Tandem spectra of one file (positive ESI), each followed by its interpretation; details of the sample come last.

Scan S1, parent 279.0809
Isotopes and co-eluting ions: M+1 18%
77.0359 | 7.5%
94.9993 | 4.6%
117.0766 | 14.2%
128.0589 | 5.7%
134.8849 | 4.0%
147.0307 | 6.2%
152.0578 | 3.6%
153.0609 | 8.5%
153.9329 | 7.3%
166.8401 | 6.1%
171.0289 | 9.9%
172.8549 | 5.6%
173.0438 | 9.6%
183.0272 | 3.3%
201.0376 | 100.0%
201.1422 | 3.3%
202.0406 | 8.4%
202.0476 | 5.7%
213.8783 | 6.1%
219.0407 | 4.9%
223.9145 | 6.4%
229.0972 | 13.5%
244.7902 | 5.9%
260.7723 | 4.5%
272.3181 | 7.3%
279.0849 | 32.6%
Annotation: Candidate ion formulas, none certain: C9H15N2O8+ (score 0.08, explains 62%). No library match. RT 315 s. CE 15.

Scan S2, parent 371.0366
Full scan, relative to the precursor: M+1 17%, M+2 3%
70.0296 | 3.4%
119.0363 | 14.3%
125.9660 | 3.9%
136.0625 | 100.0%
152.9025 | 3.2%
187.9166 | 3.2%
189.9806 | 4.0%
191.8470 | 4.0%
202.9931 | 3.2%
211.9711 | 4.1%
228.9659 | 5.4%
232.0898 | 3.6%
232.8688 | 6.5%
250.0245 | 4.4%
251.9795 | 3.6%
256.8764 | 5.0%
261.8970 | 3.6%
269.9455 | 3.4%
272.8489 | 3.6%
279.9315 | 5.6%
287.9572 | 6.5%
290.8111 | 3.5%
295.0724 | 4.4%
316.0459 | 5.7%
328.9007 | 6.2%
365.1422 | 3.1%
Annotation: Likely multiply charged ion. This ion alone may not settle the call. Estimated probability 0.90. RT 415 s. CE 15.

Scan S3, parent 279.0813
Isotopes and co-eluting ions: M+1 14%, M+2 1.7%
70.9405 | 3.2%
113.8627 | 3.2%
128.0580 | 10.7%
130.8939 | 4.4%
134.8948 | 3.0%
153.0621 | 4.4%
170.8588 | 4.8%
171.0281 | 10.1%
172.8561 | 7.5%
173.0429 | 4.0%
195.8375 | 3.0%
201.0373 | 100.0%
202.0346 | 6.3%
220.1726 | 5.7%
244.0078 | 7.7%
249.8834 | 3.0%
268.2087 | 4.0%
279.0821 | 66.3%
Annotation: Candidate ion formulas, none certain: C9H15N2O8+ (score 0.10, explains 52%). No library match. RT 253 s. CE 15.

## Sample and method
Acquired on: Waters SYNAPT G2-S
